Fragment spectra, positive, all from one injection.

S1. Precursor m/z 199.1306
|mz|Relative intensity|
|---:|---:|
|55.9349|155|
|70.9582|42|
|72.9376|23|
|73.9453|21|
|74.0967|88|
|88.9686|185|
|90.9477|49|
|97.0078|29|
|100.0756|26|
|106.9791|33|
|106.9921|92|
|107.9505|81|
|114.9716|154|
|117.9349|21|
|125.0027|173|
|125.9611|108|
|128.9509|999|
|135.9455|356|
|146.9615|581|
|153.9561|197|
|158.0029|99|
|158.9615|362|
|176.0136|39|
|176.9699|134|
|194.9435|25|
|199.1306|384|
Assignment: Tentative composition C9H20NaO3+. Another ion of the same compound would help confirm this. Some main peaks are unassigned, so the spectrum may be mixed. Eluted at 3.0 min.

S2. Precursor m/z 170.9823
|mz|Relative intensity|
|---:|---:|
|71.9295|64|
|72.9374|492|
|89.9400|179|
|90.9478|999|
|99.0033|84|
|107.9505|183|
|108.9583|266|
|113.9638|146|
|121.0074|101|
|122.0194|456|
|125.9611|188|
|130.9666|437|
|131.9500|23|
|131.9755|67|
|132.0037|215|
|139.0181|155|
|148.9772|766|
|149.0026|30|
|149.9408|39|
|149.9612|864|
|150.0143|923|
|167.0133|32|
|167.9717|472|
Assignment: Likely inorganic or metal-containing ion. Confidence 0.80. Eluted at 3.1 min.

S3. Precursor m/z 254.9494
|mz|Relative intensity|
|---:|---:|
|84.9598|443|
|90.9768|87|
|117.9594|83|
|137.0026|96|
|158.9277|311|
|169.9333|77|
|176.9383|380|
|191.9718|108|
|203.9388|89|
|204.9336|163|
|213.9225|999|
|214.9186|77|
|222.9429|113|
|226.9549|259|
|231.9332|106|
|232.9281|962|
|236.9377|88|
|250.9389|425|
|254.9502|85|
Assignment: Likely inorganic or metal-containing ion. Confidence 0.80. Eluted at 4.0 min.

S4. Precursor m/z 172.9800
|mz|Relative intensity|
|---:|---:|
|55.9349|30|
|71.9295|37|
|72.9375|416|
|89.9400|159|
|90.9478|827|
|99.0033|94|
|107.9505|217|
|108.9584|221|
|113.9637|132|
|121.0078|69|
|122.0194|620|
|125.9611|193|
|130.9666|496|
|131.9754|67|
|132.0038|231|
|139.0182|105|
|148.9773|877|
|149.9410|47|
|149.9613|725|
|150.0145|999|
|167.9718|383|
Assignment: Likely inorganic or metal-containing ion. Confidence 0.80. Eluted at 4.2 min.

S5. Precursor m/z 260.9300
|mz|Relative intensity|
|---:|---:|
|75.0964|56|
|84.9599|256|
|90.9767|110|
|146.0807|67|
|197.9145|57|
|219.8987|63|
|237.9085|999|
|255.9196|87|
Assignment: Likely inorganic or metal-containing ion. Confidence 0.80. Eluted at 4.6 min.

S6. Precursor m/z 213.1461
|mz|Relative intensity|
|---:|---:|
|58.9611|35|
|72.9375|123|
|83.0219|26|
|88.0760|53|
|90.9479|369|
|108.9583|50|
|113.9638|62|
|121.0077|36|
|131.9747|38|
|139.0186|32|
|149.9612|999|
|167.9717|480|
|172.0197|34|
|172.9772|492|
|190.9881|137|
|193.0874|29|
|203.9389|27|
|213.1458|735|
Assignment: Likely inorganic or metal-containing ion. Confidence 0.80. Eluted at 4.6 min.

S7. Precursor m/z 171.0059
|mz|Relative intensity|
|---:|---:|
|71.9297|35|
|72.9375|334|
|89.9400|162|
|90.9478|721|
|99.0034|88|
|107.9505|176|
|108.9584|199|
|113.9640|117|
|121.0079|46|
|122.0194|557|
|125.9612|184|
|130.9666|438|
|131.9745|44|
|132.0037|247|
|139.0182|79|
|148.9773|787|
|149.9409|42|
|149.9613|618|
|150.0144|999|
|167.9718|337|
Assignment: Likely inorganic or metal-containing ion. Confidence 0.80. Eluted at 5.3 min.

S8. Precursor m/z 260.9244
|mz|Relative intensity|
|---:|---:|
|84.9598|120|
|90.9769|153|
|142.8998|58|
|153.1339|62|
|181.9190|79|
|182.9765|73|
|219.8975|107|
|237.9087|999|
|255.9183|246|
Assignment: Likely inorganic or metal-containing ion. Confidence 0.80. Eluted at 7.0 min.

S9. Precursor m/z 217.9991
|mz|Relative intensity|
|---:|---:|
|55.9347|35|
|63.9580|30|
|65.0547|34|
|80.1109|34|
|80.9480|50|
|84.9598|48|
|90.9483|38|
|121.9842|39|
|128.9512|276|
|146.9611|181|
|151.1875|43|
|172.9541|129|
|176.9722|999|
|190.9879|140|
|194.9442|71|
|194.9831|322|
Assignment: Likely inorganic or metal-containing ion. Confidence 0.80. Eluted at 7.4 min.

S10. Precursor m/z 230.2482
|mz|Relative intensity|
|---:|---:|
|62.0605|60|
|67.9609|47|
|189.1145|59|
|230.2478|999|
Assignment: Likely formula C14H31NO ([M+H]+, ion C14H32NO+). Eluted at 7.6 min.

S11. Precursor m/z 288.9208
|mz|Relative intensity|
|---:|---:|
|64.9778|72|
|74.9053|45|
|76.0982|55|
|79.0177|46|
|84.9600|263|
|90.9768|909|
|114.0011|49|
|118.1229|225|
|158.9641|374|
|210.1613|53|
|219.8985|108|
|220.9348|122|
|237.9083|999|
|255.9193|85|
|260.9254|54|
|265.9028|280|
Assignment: Likely inorganic or metal-containing ion. Confidence 0.80. Eluted at 8.1 min.

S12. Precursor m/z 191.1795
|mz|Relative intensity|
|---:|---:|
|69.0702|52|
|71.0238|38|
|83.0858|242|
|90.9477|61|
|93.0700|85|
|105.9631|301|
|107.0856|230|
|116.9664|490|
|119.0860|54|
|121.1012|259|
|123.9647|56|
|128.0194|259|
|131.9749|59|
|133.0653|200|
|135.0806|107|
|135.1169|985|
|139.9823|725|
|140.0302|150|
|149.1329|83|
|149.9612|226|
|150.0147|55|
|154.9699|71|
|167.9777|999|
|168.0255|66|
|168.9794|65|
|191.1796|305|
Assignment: Neutral losses: C4H8 to 135.1169. Ion formula C14H23+; adduct and structure open. This scan alone may not settle the call. Some main peaks are unassigned, so the spectrum may be mixed. Eluted at 8.5 min.

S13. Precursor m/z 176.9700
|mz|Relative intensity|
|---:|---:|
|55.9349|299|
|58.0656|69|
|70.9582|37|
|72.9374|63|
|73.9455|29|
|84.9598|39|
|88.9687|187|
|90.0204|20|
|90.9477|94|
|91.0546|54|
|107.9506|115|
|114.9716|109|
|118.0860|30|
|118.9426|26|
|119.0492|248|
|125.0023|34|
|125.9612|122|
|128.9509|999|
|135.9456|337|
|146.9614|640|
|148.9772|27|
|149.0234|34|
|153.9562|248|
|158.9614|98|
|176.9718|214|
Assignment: Likely inorganic or metal-containing ion. Confidence 0.80. Eluted at 8.8 min.

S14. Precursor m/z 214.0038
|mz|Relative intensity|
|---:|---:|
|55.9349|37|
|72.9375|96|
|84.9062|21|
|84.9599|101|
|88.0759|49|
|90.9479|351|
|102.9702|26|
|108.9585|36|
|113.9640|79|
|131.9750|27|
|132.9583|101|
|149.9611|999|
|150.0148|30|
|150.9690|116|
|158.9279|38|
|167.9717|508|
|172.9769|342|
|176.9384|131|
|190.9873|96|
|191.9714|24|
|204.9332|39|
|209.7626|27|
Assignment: Likely inorganic or metal-containing ion. Confidence 0.80. Eluted at 8.9 min.

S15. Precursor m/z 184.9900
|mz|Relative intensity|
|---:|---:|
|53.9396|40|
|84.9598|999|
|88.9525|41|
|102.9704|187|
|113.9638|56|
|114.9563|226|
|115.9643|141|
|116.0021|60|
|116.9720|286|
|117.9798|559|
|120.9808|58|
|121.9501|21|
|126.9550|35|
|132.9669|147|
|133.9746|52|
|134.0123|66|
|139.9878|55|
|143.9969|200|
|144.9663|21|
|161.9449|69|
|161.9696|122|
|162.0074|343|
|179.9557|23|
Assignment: Likely inorganic or metal-containing ion. Confidence 0.80. Eluted at 9.0 min.

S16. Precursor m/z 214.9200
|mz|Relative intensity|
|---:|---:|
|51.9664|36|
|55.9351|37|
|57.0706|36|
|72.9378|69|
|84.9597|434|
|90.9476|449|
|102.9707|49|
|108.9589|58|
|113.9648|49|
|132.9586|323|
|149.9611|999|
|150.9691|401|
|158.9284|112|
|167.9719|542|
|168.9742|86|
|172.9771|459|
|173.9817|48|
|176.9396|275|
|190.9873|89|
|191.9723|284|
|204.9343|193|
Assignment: Likely inorganic or metal-containing ion. Confidence 0.80. Eluted at 9.2 min.

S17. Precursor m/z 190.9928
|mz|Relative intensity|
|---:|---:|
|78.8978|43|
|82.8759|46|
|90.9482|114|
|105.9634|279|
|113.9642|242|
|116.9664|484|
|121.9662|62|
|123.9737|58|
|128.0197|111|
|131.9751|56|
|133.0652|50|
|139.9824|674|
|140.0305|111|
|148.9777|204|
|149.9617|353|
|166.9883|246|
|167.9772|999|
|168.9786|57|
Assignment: Likely inorganic or metal-containing ion. Confidence 0.80. Eluted at 9.4 min.

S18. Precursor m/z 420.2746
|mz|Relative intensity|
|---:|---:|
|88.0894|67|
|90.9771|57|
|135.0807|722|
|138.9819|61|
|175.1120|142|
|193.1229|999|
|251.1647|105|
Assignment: Main product ions: 251.1647 C15H23O3+, 193.1229 C12H17O2+, 175.1120 C12H15O+, 135.0807 C9H11O+. [M+NH4]+ of C24H34O5, probably CC(O)COc1ccc(C(C)(C)c2ccc(OCC(C)OCC(C)O)cc2)cc1. Likely class: Benzene and substituted derivatives. Confidence 0.71. Eluted at 9.8 min.
Ranked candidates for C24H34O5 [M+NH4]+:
  CC(O)COc1ccc(C(C)(C)c2ccc(OCC(C)OCC(C)O)cc2)cc1, p=71%
  something else, p=29%

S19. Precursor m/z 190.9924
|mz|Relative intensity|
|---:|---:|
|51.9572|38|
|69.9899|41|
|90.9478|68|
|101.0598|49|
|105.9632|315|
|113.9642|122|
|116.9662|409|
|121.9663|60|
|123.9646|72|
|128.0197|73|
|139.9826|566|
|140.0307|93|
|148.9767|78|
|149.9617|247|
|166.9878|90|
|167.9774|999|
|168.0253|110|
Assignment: Likely inorganic or metal-containing ion. Confidence 0.80. Eluted at 9.9 min.

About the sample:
MS platform: Q-Exactive plus
Study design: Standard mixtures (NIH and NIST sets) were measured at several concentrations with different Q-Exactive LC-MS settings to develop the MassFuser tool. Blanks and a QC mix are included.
Method: MS1 resolution 17K, TOP4
Run type: standard
Dose: 0.001 relative concentration
Material: NIST standard mixture
Study: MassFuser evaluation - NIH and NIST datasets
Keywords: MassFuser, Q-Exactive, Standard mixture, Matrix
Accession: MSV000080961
